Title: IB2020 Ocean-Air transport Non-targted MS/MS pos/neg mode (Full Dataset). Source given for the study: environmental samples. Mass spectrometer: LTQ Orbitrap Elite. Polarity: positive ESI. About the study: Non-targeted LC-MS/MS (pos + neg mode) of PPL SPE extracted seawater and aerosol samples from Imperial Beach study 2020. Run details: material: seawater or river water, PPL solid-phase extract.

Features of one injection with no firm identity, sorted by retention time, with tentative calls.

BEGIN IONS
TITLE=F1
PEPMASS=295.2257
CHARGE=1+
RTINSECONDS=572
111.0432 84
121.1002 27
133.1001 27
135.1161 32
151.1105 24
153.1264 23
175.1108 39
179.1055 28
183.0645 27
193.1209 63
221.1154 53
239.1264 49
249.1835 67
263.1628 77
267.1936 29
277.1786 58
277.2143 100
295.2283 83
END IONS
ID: Neutral losses: H2O to 277.2143, C2H4 to 267.1936, C2H6O to 249.1835. Low-mass fragments fit 153.1264 C10H17O+, 151.1105 C10H15O+, 135.1161 C10H15+, 133.1001 C10H13+, 121.1002 C9H13+, 111.0432 C6H7O2+. No formula scored well. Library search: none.

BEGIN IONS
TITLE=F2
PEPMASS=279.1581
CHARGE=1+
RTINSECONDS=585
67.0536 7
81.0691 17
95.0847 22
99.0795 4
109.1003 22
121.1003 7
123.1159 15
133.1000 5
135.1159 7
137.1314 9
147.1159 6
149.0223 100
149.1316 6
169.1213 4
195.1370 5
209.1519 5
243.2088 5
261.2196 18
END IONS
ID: Ion C16H23O4+, likely [M+H]+ of C16H22O4; structure open. Class: Benzene and substituted derivatives.
Ranked candidates for C16H22O4 [M+H]+: Dibutyl phthalate, CCCCOC(=O)c1ccccc1C(=O)OCCCC (0.30) | Diisobutyl phthalate, CC(C)COC(=O)c1ccccc1C(=O)OCC(C)C (0.10) | MEHP, CCCCC(CC)COC(=O)c1ccccc1C(=O)O (0.04) | other (0.56)
Peaks: 67.0536 C5H7+ | 81.0691 C6H9+ | 95.0847 C7H11+ | 99.0795 C6H11O+ | 109.1003 C8H13+ | 121.1003 C9H13+ | 123.1159 C9H15+ | 133.1000 C10H13+ | 135.1159 C10H15+ | 137.1314 C10H17+ | 147.1159 C11H15+ | 149.0223 C8H5O3+ | 149.1316 C11H17+ | 169.1213 C10H17O2+ | 195.1370 C12H19O2+ | 209.1519 C13H21O2+

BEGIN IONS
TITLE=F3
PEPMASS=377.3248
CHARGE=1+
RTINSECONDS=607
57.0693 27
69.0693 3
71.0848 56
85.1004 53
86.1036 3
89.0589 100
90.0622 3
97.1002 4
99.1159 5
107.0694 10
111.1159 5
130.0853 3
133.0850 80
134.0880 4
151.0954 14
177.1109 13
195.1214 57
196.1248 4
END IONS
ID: Tentatively 2-[2-[2-(2-tridecoxyethoxy)ethoxy]ethoxy]ethanol, CCCCCCCCCCCCCOCCOCCOCCOCCO or a related isomer (C21H44O5, [M+H]+). Class: Organooxygen compounds.
Ranked candidates for C21H44O5 [M+H]+: 2-[2-[2-(2-tridecoxyethoxy)ethoxy]ethoxy]ethanol, CCCCCCCCCCCCCOCCOCCOCCOCCO (0.58) | other (0.42)
Peaks: 57.0693 C4H9+ | 71.0848 C5H11+ | 85.1004 C6H13+ | 99.1159 C7H15+ | 107.0694 C4H11O3+ | 111.1159 C8H15+ | 151.0954 C6H15O4+ | 195.1214 C8H19O5+

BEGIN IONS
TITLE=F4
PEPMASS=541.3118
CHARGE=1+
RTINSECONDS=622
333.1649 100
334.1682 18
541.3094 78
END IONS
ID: Tentative composition C30H46NaO7+.
Peaks: 333.1649 C17H26NaO5+ | 541.3094 C30H46NaO7+ precursor

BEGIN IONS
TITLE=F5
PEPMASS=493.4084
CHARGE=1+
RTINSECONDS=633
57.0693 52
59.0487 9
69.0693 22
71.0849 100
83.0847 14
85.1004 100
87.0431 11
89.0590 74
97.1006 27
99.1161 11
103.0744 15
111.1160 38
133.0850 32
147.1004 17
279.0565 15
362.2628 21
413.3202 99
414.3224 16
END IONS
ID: Tentative composition C27H57O7+.
Ranked candidates for C27H56O7 [M+H]+: CCCCCCCCCCCCOCC(C)OCC(C)OCC(C)OCCOCCOCCO (0.30) | CCCCCCCCCCCCCOCC(C)OCC(C)OCCOCCOCCOCCO (0.05) | other (0.65)
Peaks: 57.0693 C4H9+ | 59.0487 C3H7O+ | 69.0693 C5H9+ | 71.0849 C5H11+ | 83.0847 C6H11+ | 85.1004 C6H13+ | 87.0431 C4H7O2+ | 97.1006 C7H13+ | 99.1161 C7H15+ | 103.0744 C5H11O2+ | 111.1160 C8H15+ | 147.1004 C7H15O3+

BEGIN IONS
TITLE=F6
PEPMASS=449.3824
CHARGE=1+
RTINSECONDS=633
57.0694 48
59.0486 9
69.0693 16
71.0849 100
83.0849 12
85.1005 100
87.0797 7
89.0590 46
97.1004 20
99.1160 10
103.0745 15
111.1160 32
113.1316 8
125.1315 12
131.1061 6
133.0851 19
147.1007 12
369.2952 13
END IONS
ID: Tentative composition C25H53O6+.
Ranked candidates for C25H52O6 [M+H]+: CCCCCCCCCCCCCOCC(C)OCC(C)OCCOCCOCCO (0.10) | CCCCCCCCCCCCOCC(C)OCC(C)OCC(C)OCCOCCO (0.06) | other (0.84)
Peaks: 57.0694 C4H9+ | 59.0486 C3H7O+ | 69.0693 C5H9+ | 71.0849 C5H11+ | 83.0849 C6H11+ | 85.1005 C6H13+ | 87.0797 C5H11O+ | 97.1004 C7H13+ | 99.1160 C7H15+ | 103.0745 C5H11O2+ | 111.1160 C8H15+ | 113.1316 C8H17+ | 125.1315 C9H17+ | 131.1061 C7H15O2+ | 147.1007 C7H15O3+

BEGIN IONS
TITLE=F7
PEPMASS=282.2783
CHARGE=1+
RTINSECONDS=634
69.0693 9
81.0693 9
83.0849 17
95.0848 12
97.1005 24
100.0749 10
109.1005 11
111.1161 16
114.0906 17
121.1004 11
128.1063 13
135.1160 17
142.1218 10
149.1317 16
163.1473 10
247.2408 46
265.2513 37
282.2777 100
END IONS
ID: Tentatively the lipid FA 18:1 amide (C18H35NO, [M+H]+).
Peaks: 69.0693 C5H9+ | 81.0693 C6H9+ | 83.0849 C6H11+ | 95.0848 C7H11+ | 97.1005 C7H13+ | 100.0749 C5H10NO+ | 109.1005 C8H13+ | 111.1161 C8H15+ | 114.0906 C6H12NO+ | 121.1004 C9H13+ | 128.1063 C7H14NO+ | 135.1160 C10H15+ | 142.1218 C8H16NO+ | 149.1317 C11H17+ | 247.2408 C18H31+ | 265.2513 C18H33O+ | 282.2777 C18H36NO+ precursor

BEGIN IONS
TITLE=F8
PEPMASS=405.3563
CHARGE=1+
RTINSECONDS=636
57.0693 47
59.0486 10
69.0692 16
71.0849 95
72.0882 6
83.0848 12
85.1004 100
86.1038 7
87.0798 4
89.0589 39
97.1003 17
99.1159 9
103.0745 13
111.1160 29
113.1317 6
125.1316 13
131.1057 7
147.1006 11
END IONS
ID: Ion C23H49O5+, likely [M+H]+ of C23H48O5; structure open.
Peaks: 57.0693 C4H9+ | 59.0486 C3H7O+ | 69.0692 C5H9+ | 71.0849 C5H11+ | 83.0848 C6H11+ | 85.1004 C6H13+ | 87.0798 C5H11O+ | 97.1003 C7H13+ | 99.1159 C7H15+ | 103.0745 C5H11O2+ | 111.1160 C8H15+ | 113.1317 C8H17+ | 125.1316 C9H17+ | 131.1057 C7H15O2+ | 147.1006 C7H15O3+

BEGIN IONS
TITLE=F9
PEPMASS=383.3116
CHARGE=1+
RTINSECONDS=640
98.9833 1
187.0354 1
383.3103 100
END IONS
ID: Composition C21H44NaO4+; not identified further. Another ion of the same compound would help confirm this.

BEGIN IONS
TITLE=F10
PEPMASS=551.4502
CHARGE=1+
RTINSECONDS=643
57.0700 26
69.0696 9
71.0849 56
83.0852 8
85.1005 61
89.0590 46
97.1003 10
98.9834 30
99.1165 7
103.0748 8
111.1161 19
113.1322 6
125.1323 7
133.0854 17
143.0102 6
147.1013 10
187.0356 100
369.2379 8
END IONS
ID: Ion C30H63O8+, likely [M+H]+ of C30H62O8; structure open. Class: Organooxygen compounds.
Ranked candidates for C30H62O8 [M+H]+: CCCCCCCCCCCCCOCC(C)OCC(C)OCC(C)OCCOCCOCCOCCO (0.24) | CCCCCCCCCCCCOCC(C)OCC(C)OCC(C)OCC(C)OCCOCCOCCO (0.14) | CCCCCCCCCCCCCCOCC(C)OCC(C)OCCOCCOCCOCCOCCO (0.09) | CCCCCCCCCCCCCCCOCC(C)OCCOCCOCCOCCOCCOCCO (0.05) | CCCCCCCCCCCCCCCCOCCOCCOCCOCCOCCOCCOCCO (0.05) | other (0.43)
Peaks: 57.0700 C4H9+ | 69.0696 C5H9+ | 71.0849 C5H11+ | 83.0852 C6H11+ | 85.1005 C6H13+ | 97.1003 C7H13+ | 99.1165 C7H15+ | 103.0748 C5H11O2+ | 111.1161 C8H15+ | 113.1322 C8H17+ | 125.1323 C9H17+ | 147.1013 C7H15O3+

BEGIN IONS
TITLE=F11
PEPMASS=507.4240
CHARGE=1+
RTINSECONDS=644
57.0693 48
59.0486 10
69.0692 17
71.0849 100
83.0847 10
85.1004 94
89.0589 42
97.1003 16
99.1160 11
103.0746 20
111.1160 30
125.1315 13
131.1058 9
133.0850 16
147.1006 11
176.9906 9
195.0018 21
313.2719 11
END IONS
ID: Ion C28H59O7+, likely [M+H]+ of C28H58O7; structure open. Class: Organooxygen compounds.
Ranked candidates for C28H58O7 [M+H]+: CCCCCCCCCCCCCOCC(C)OCC(C)OCC(C)OCCOCCOCCO (0.20) | CCCCCCCCCCCCOCC(C)OCC(C)OCC(C)OCC(C)OCCOCCO (0.16) | CCCCCCCCCCCCCCOCC(C)OCC(C)OCCOCCOCCOCCO (0.04) | other (0.60)
Peaks: 57.0693 C4H9+ | 59.0486 C3H7O+ | 69.0692 C5H9+ | 71.0849 C5H11+ | 83.0847 C6H11+ | 85.1004 C6H13+ | 97.1003 C7H13+ | 99.1160 C7H15+ | 103.0746 C5H11O2+ | 111.1160 C8H15+ | 125.1315 C9H17+ | 131.1058 C7H15O2+ | 147.1006 C7H15O3+

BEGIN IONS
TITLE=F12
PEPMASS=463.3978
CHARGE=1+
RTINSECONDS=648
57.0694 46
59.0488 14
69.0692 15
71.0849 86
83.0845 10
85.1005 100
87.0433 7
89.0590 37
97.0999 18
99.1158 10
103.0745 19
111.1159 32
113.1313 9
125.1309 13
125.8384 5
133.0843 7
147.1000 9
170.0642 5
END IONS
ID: Tentative composition C26H55O6+.
Ranked candidates for C26H54O6 [M+H]+: CCCCCCCCCCCCCOCC(C)OCC(C)OCC(C)OCCOCCO (0.40) | other (0.60)
Peaks: 57.0694 C4H9+ | 59.0488 C3H7O+ | 69.0692 C5H9+ | 71.0849 C5H11+ | 83.0845 C6H11+ | 85.1005 C6H13+ | 87.0433 C4H7O2+ | 97.0999 C7H13+ | 99.1158 C7H15+ | 103.0745 C5H11O2+ | 111.1159 C8H15+ | 113.1313 C8H17+ | 125.1309 C9H17+ | 147.1000 C7H15O3+

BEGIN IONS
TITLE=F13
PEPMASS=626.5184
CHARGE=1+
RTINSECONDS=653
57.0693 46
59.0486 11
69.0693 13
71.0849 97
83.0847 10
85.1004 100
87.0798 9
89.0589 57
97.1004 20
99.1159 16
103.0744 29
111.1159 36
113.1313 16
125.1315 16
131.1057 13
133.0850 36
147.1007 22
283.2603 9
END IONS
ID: Tentatively CCCCCCCCCCCCCCOCC(C)OCC(C)OCC(C)OCCOCCOCCOCCOCCO or a related isomer (C33H68O9, [M+NH4]+). Class: Organooxygen compounds.
Ranked candidates for C33H68O9 [M+NH4]+: CCCCCCCCCCCCCOCC(C)OCC(C)OCC(C)OCC(C)OCCOCCOCCOCCO (0.22) | CCCCCCCCCCCCCCOCC(C)OCC(C)OCC(C)OCCOCCOCCOCCOCCO (0.07) | CCCCCCCCCCCCOCC(C)OCC(C)OCC(C)OCC(C)OCC(C)OCCOCCOCCO (0.04) | other (0.67)
Peaks: 57.0693 C4H9+ | 59.0486 C3H7O+ | 69.0693 C5H9+ | 71.0849 C5H11+ | 83.0847 C6H11+ | 85.1004 C6H13+ | 87.0798 C5H11O+ | 97.1004 C7H13+ | 99.1159 C7H15+ | 103.0744 C5H11O2+ | 111.1159 C8H15+ | 113.1313 C8H17+ | 125.1315 C9H17+ | 131.1057 C7H15O2+ | 147.1007 C7H15O3+ | 283.2603 C18H35O2+

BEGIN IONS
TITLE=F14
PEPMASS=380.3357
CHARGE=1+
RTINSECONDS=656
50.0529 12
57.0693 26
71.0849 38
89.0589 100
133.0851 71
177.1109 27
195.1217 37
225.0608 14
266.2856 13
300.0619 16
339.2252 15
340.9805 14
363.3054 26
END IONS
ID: Likely 3,6,9,12-Tetraoxatetracosan-1-ol, CCCCCCCCCCCCOCCOCCOCCOCCO or a close isomer (C20H42O5, [M+NH4]+). Class: Organooxygen compounds.
Ranked candidates for C20H42O5 [M+NH4]+: 3,6,9,12-Tetraoxatetracosan-1-ol, CCCCCCCCCCCCOCCOCCOCCOCCO (0.76) | 2-[2-[2-[2-(3-methylundecoxy)ethoxy]ethoxy]ethoxy]ethanol, CCCCCCCCC(C)CCOCCOCCOCCOCCO (0.03) | other (0.21)
Peaks: 57.0693 C4H9+ | 71.0849 C5H11+ | 195.1217 C8H19O5+

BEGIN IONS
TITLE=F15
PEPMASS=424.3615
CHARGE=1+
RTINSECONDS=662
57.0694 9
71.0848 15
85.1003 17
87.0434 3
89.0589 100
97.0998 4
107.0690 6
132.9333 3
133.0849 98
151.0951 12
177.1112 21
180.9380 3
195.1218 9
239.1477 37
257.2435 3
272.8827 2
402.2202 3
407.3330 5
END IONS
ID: Likely Laureth-5, CCCCCCCCCCCCOCCOCCOCCOCCOCCO or a close isomer (C22H46O6, [M+NH4]+). Class: Organooxygen compounds.
Ranked candidates for C22H46O6 [M+NH4]+: Laureth-5, CCCCCCCCCCCCOCCOCCOCCOCCOCCO (0.48) | CCCCCCCCCCC(C)OCCOCCOCCOCCOCCO (0.17) | CCCCCCCCCC(CC)OCCOCCOCCOCCOCCO (0.09) | CCCCCCCC(CCCC)OCCOCCOCCOCCOCCO (0.04) | other (0.22)
Peaks: 57.0694 C4H9+ | 71.0848 C5H11+ | 85.1003 C6H13+ | 97.0998 C7H13+ | 107.0690 C4H11O3+ | 151.0951 C6H15O4+ | 195.1218 C8H19O5+ | 239.1477 C10H23O6+ | 407.3330 C22H47O6+

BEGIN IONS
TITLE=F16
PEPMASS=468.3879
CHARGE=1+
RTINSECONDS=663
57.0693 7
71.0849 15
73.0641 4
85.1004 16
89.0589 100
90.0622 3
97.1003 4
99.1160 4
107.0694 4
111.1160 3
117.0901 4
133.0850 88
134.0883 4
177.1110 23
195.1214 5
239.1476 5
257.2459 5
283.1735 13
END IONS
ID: Ion C24H54NO7+, likely [M+NH4]+ of C24H50O7; structure open. Class: Organooxygen compounds.
Ranked candidates for C24H50O7 [M+NH4]+: Hexaethylene glycol monododecyl ether, CCCCCCCCCCCCOCCOCCOCCOCCOCCOCCO (0.38) | CCCCCCCCCCC(C)OCCOCCOCCOCCOCCOCCO (in silico) (0.05) | other (0.57)
Peaks: 57.0693 C4H9+ | 71.0849 C5H11+ | 85.1004 C6H13+ | 97.1003 C7H13+ | 195.1214 C8H19O5+ | 239.1476 C10H23O6+ | 257.2459 C16H33O2+ | 283.1735 C12H27O7+

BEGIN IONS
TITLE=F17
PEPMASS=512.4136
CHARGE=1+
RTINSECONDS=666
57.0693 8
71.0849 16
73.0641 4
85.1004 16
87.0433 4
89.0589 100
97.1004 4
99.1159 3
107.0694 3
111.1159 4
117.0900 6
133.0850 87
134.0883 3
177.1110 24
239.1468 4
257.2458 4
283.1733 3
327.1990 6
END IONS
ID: Tentatively Dodecylheptaglycol, CCCCCCCCCCCCOCCOCCOCCOCCOCCOCCOCCO or a related isomer (C26H54O8, [M+NH4]+). Class: Organooxygen compounds.
Ranked candidates for C26H54O8 [M+NH4]+: Dodecylheptaglycol, CCCCCCCCCCCCOCCOCCOCCOCCOCCOCCOCCO (0.69) | other (0.31)
Peaks: 57.0693 C4H9+ | 71.0849 C5H11+ | 73.0641 C4H9O+ | 85.1004 C6H13+ | 89.0589 C4H9O2+ | 117.0900 C6H13O2+ | 133.0850 C6H13O3+ | 177.1110 C8H17O4+ | 257.2458 C16H33O2+ | 327.1990 C14H31O8+

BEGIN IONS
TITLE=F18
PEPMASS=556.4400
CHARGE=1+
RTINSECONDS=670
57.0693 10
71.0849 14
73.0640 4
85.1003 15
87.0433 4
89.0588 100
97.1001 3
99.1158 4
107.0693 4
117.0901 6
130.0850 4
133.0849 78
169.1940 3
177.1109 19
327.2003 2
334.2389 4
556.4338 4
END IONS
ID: Tentatively Octaethylene glycol monododecyl ether, CCCCCCCCCCCCOCCOCCOCCOCCOCCOCCOCCOCCO or a related isomer (C28H58O9, [M+NH4]+). Class: Organooxygen compounds.
Ranked candidates for C28H58O9 [M+NH4]+: Octaethylene glycol monododecyl ether, CCCCCCCCCCCCOCCOCCOCCOCCOCCOCCOCCOCCO (0.56) | other (0.44)
Peaks: 57.0693 C4H9+ | 71.0849 C5H11+ | 85.1003 C6H13+ | 89.0588 C4H9O2+ | 107.0693 C4H11O3+ | 117.0901 C6H13O2+ | 133.0849 C6H13O3+ | 177.1109 C8H17O4+ | 556.4338 C28H62NO9+ precursor

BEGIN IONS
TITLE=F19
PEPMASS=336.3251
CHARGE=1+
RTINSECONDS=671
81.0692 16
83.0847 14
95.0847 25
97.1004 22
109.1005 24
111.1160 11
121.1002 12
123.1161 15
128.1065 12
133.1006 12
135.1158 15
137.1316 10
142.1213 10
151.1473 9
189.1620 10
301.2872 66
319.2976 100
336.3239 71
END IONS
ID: Tentatively the lipid FA 22:2 amide (C22H41NO, [M+H]+).
Peaks: 81.0692 C6H9+ | 83.0847 C6H11+ | 95.0847 C7H11+ | 97.1004 C7H13+ | 109.1005 C8H13+ | 111.1160 C8H15+ | 121.1002 C9H13+ | 123.1161 C9H15+ | 128.1065 C7H14NO+ | 133.1006 C10H13+ | 135.1158 C10H15+ | 137.1316 C10H17+ | 142.1213 C8H16NO+ | 151.1473 C11H19+ | 301.2872 C22H37+ | 319.2976 C22H39O+ | 336.3239 C22H42NO+ precursor

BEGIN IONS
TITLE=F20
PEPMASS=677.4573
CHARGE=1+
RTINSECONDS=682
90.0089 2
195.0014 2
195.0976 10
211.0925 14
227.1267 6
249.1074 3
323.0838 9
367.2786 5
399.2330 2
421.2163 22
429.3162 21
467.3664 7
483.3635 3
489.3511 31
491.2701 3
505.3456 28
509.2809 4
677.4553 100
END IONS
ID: Tentative composition C37H66NaO9+.
Peaks: 195.0976 C9H16NaO3+ | 211.0925 C9H16NaO4+ | 227.1267 C12H19O4+ | 249.1074 C12H18NaO4+ | 367.2786 C20H40NaO4+ | 399.2330 C19H36NaO7+ | 421.2163 C21H34NaO7+ | 429.3162 C22H46NaO6+ | 467.3664 C26H52NaO5+ | 489.3511 C28H50NaO5+ | 505.3456 C28H50NaO6+ | 677.4553 C37H66NaO9+ precursor

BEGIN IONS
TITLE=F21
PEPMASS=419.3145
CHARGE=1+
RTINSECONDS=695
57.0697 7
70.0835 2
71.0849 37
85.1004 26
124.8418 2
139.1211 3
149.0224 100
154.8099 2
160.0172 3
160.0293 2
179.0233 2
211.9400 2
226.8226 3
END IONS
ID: Formula candidates: C26H43O4+ (67% of fragment height). The first would be C26H42O4 as [M+H]+. Under C26H43O4+: main product ions: 149.0224 C8H5O3+, 85.1004 C6H13+, 71.0849 C5H11+, 57.0697 C4H9+. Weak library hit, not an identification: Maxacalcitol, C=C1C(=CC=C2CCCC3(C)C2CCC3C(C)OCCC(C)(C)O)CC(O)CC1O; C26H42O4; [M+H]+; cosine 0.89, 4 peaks.

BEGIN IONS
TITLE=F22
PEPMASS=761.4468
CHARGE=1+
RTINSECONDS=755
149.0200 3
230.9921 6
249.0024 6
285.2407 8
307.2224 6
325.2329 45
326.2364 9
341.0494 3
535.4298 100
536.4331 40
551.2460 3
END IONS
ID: Tentatively the lipid SQDG 28:0 (C37H70O12S, [M+Na]+).
Peaks: 230.9921 C6H8NaO6S+ | 249.0024 C6H10NaO7S+ | 285.2407 C17H33O3+ | 307.2224 C17H32NaO3+ | 325.2329 C17H34NaO4+ | 535.4298 C31H60NaO5+

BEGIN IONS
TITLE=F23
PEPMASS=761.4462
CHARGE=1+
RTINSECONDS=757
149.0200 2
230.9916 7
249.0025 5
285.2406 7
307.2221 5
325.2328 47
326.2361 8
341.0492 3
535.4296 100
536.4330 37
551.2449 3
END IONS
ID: Tentatively the lipid SQDG 28:0 (C37H70O12S, [M+Na]+).
Peaks: 249.0025 C6H10NaO7S+ | 285.2406 C17H33O3+ | 307.2221 C17H32NaO3+ | 325.2328 C17H34NaO4+ | 535.4296 C31H60NaO5+

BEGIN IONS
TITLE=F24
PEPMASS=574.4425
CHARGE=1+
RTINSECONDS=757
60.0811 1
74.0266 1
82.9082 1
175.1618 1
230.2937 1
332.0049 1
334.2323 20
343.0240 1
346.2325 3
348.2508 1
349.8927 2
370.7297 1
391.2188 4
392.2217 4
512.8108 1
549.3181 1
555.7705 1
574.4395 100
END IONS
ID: Tentative composition C33H61NNaO5+. A better scan would help confirm this.
Peaks: 60.0811 C3H10N+ | 334.2323 C18H33NNaO3+ | 346.2325 C19H33NNaO3+ | 348.2508 C21H34NO3+ | 574.4395 C33H61NNaO5+ precursor

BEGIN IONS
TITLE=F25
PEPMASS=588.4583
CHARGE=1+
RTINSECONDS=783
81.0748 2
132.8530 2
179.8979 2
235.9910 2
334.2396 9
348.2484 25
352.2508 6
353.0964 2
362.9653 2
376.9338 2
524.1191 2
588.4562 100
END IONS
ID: Ion C34H63NNaO5+, likely [M+Na]+ of C34H63NO5; structure open. Class: Carboxylic acids and derivatives. A better scan would help confirm this.
Ranked candidates for C34H63NO5 [M+Na]+: CC(C)CCCCCCCC=CCCC(=O)OC(CCCCCCCCCCCC(C)C)CC(=O)NCC(=O)O (0.28) | CCCCCC=CCCCCCCCC(=O)OC(CCCCCCCC)CCCCCCCC(=O)NCC(=O)O (0.13) | 2-[9-[(Z)-tetradec-9-enoyl]oxyoctadecanoylamino]acetic acid, CCCCC=CCCCCCCCC(=O)OC(CCCCCCCCC)CCCCCCCC(=O)NCC(=O)O (0.03) | other (0.56)
Peaks: 348.2484 C19H35NNaO3+ | 588.4562 C34H63NNaO5+ precursor
